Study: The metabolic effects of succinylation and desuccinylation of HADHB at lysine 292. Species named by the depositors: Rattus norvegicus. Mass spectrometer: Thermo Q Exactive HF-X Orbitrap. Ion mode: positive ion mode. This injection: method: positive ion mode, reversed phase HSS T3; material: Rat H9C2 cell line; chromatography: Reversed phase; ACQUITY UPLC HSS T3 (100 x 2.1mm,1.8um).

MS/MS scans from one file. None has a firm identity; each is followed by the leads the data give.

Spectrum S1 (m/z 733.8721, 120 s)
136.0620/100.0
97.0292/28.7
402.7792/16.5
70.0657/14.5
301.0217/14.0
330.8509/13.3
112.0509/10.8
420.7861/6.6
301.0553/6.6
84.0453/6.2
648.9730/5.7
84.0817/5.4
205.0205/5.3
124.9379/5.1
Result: Fragments with one fitting formula: 136.0620 C5H6N5+, 97.0292 C5H5O2+, 70.0657 C4H8N+. Commonly read as 136.0620 (protonated adenine), though other structures fit.

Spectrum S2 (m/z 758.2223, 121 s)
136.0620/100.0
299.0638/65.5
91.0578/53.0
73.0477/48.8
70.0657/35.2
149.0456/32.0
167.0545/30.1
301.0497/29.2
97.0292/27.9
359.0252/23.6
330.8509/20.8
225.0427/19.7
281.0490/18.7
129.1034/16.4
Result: Fragments with one fitting formula: 136.0620 C5H6N5+, 97.0292 C5H5O2+, 70.0657 C4H8N+. Commonly read as 136.0620 (protonated adenine), 70.0657 (proline immonium), though other structures fit.

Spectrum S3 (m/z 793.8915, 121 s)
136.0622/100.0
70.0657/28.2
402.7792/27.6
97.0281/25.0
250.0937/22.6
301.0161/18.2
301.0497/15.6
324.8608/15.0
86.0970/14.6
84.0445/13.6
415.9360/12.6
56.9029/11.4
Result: Fragments with one fitting formula: 86.0970 C5H12N+, 84.0445 C4H6NO+, 70.0657 C4H8N+. Commonly read as 70.0657 (proline immonium), though other structures fit.

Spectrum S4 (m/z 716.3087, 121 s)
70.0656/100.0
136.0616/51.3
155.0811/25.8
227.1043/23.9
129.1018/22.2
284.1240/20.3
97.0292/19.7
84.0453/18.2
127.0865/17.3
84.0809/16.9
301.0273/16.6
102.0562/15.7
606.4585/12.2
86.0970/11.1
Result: Fragments with one fitting formula: 97.0292 C5H5O2+, 86.0970 C5H12N+, 84.0809 C5H10N+, 70.0656 C4H8N+. Commonly read as 84.0809 (lysine or pipecolate immonium), 70.0656 (proline immonium), though other structures fit.

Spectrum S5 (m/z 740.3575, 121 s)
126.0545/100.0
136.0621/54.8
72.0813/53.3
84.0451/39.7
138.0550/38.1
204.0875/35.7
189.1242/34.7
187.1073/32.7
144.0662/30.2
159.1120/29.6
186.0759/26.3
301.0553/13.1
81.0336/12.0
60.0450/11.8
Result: Fragments with one fitting formula: 144.0662 C6H10NO3+, 138.0550 C7H8NO2+, 84.0451 C4H6NO+, 81.0336 C5H5O+, 72.0813 C4H10N+, 60.0450 C2H6NO+. Commonly read as 84.0451 (glutamate or glutamine fragment), though other structures fit.

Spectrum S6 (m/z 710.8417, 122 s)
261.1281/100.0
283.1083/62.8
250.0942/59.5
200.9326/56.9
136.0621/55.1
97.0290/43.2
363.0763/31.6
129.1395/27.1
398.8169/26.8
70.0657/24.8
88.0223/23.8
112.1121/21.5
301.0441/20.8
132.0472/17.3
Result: Fragments with one fitting formula: 136.0621 C5H6N5+, 129.1395 C7H17N2+, 112.1121 C7H14N+, 97.0290 C5H5O2+, 70.0657 C4H8N+. Commonly read as 136.0621 (protonated adenine), 70.0657 (proline immonium), though other structures fit.

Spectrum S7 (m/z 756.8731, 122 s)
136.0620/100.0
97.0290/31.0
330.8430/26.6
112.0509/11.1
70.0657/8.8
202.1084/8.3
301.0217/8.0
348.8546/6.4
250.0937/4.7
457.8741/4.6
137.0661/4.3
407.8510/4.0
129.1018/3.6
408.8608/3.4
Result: Fragments with one fitting formula: 136.0620 C5H6N5+, 97.0290 C5H5O2+, 70.0657 C4H8N+. Commonly read as 136.0620 (protonated adenine), though other structures fit.

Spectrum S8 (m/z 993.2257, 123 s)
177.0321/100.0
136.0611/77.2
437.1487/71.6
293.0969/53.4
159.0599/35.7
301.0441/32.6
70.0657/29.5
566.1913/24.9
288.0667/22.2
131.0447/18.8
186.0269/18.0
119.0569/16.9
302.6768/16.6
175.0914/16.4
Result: Fragments with one fitting formula: 70.0657 C4H8N+. Commonly read as 70.0657 (proline immonium), though other structures fit.

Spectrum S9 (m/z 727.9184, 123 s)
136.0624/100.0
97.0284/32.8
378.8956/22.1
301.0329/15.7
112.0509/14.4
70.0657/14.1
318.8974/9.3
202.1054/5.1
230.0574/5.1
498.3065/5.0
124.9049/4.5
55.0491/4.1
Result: Fragments with one fitting formula: 97.0284 C5H5O2+, 70.0657 C4H8N+.

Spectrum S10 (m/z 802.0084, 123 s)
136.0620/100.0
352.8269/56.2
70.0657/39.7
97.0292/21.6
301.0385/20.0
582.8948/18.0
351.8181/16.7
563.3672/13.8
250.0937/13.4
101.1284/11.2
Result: Fragments with one fitting formula: 136.0620 C5H6N5+, 97.0292 C5H5O2+, 70.0657 C4H8N+. Commonly read as 136.0620 (protonated adenine), 70.0657 (proline immonium), though other structures fit.

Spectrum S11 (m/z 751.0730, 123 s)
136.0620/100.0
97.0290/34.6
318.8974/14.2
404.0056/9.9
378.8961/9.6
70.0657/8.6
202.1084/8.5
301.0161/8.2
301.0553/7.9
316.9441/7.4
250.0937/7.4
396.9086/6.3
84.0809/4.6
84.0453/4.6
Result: Fragments with one fitting formula: 136.0620 C5H6N5+, 97.0290 C5H5O2+, 70.0657 C4H8N+. Commonly read as 136.0620 (protonated adenine), though other structures fit.

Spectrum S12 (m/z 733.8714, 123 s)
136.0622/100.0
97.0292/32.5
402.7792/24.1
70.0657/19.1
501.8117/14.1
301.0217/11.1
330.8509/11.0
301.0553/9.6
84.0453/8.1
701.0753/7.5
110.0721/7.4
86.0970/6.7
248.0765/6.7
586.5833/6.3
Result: Fragments with one fitting formula: 97.0292 C5H5O2+, 86.0970 C5H12N+, 70.0657 C4H8N+. Commonly read as 70.0657 (proline immonium), though other structures fit.

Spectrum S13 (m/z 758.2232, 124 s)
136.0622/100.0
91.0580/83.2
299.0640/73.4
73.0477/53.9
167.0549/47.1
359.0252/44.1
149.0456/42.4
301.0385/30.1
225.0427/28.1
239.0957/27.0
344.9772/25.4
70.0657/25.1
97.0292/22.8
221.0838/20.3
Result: Fragments with one fitting formula: 97.0292 C5H5O2+, 70.0657 C4H8N+. Commonly read as 70.0657 (proline immonium), though other structures fit.

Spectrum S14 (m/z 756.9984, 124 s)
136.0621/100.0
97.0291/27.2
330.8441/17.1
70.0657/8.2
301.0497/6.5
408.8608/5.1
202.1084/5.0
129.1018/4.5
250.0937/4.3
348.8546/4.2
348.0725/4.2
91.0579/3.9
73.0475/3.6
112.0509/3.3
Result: Fragments with one fitting formula: 97.0291 C5H5O2+, 70.0657 C4H8N+.

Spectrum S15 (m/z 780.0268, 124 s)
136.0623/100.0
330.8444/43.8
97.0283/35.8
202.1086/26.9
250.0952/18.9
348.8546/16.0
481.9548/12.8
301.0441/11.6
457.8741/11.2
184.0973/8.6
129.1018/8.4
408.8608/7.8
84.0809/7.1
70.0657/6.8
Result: Fragments with one fitting formula: 84.0809 C5H10N+, 70.0657 C4H8N+.

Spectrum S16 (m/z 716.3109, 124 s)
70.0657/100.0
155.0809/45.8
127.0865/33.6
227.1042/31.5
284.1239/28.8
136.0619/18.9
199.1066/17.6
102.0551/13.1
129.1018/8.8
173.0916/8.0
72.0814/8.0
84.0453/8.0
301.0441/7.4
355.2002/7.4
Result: Fragments with one fitting formula: 173.0916 C7H13N2O3+, 136.0619 C5H6N5+, 102.0551 C4H8NO2+, 72.0814 C4H10N+, 70.0657 C4H8N+. Commonly read as 136.0619 (protonated adenine), 70.0657 (proline immonium), though other structures fit.

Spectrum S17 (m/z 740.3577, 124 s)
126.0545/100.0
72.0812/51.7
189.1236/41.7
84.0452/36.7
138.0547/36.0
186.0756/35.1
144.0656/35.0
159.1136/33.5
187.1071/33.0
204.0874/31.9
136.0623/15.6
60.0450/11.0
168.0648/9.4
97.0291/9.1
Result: Fragments with one fitting formula: 144.0656 C6H10NO3+, 97.0291 C5H5O2+, 84.0452 C4H6NO+, 72.0812 C4H10N+, 60.0450 C2H6NO+. Commonly read as 84.0452 (glutamate or glutamine fragment), though other structures fit.

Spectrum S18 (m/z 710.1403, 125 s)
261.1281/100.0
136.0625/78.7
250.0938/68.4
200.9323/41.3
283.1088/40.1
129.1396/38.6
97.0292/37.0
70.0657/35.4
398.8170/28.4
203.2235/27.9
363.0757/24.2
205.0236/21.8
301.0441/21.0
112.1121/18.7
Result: Fragments with one fitting formula: 112.1121 C7H14N+, 97.0292 C5H5O2+, 70.0657 C4H8N+. Commonly read as 70.0657 (proline immonium), though other structures fit.

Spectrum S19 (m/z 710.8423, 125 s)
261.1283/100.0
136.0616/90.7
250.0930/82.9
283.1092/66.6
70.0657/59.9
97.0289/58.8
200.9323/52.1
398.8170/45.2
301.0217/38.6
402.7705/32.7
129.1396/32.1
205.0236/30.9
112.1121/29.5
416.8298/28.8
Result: Fragments with one fitting formula: 112.1121 C7H14N+, 97.0289 C5H5O2+, 70.0657 C4H8N+. Commonly read as 70.0657 (proline immonium), though other structures fit.

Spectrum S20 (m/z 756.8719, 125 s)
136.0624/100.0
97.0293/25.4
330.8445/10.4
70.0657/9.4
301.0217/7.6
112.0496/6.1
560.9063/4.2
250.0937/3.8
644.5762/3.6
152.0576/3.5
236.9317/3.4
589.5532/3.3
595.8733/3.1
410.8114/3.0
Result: Fragments with one fitting formula: 97.0293 C5H5O2+, 70.0657 C4H8N+.

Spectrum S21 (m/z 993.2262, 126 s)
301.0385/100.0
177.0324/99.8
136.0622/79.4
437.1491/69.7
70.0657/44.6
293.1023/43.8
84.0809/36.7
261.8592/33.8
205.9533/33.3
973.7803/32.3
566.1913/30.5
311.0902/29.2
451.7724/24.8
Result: Fragments with one fitting formula: 84.0809 C5H10N+, 70.0657 C4H8N+. Commonly read as 84.0809 (lysine or pipecolate immonium), 70.0657 (proline immonium), though other structures fit.

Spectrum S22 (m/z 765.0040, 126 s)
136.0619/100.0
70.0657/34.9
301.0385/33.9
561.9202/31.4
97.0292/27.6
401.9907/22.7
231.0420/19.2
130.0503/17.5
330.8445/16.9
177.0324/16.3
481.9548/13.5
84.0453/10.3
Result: Fragments with one fitting formula: 136.0619 C5H6N5+, 130.0503 C5H8NO3+, 97.0292 C5H5O2+, 70.0657 C4H8N+. Commonly read as 136.0619 (protonated adenine), 70.0657 (proline immonium), though other structures fit.

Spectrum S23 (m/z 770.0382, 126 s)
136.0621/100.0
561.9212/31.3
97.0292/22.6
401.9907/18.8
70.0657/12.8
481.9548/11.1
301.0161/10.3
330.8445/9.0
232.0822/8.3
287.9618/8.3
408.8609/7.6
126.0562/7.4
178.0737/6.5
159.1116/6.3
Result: Fragments with one fitting formula: 97.0292 C5H5O2+, 70.0657 C4H8N+.

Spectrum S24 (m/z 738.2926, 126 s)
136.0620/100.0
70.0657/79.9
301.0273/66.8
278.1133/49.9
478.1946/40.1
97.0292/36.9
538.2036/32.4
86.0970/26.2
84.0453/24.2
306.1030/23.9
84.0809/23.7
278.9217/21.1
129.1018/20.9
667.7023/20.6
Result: Fragments with one fitting formula: 136.0620 C5H6N5+, 97.0292 C5H5O2+, 86.0970 C5H12N+, 84.0809 C5H10N+, 70.0657 C4H8N+. Commonly read as 136.0620 (protonated adenine), 86.0970 (leucine or isoleucine immonium), 84.0809 (lysine or pipecolate immonium), though other structures fit.

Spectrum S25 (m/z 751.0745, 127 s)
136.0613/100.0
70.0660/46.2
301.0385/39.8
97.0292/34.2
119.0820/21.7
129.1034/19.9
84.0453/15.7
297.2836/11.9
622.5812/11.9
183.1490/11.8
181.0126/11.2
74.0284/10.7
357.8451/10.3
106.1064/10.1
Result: Fragments with one fitting formula: 119.0820 C4H11N2O2+, 97.0292 C5H5O2+.

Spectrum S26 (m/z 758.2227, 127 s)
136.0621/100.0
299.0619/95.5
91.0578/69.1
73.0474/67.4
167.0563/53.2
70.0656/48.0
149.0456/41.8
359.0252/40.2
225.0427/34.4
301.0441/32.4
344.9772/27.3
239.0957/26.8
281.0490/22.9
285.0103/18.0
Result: Fragments with one fitting formula: 136.0621 C5H6N5+, 70.0656 C4H8N+. Commonly read as 136.0621 (protonated adenine), 70.0656 (proline immonium), though other structures fit.

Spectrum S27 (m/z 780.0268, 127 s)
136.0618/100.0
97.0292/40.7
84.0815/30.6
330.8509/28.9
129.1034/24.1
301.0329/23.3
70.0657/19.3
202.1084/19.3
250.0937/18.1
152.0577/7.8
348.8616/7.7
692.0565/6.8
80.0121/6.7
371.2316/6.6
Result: Fragments with one fitting formula: 136.0618 C5H6N5+, 97.0292 C5H5O2+, 84.0815 C5H10N+, 70.0657 C4H8N+. Commonly read as 136.0618 (protonated adenine), 84.0815 (lysine or pipecolate immonium), 70.0657 (proline immonium), though other structures fit.

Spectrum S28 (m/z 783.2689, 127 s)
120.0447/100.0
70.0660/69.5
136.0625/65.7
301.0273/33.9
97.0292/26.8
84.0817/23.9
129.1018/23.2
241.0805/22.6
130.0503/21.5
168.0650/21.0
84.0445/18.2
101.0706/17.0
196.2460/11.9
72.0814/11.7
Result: Fragments with one fitting formula: 130.0503 C5H8NO3+, 101.0706 C4H9N2O+, 97.0292 C5H5O2+, 84.0445 C4H6NO+, 72.0814 C4H10N+. Commonly read as 84.0445 (glutamate or glutamine fragment), though other structures fit.

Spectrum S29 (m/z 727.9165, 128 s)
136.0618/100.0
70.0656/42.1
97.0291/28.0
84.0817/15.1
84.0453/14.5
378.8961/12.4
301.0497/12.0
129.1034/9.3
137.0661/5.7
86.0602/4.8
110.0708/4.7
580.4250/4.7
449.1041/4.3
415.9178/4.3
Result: Fragments with one fitting formula: 136.0618 C5H6N5+, 97.0291 C5H5O2+, 70.0656 C4H8N+. Commonly read as 136.0618 (protonated adenine), 70.0656 (proline immonium), though other structures fit.
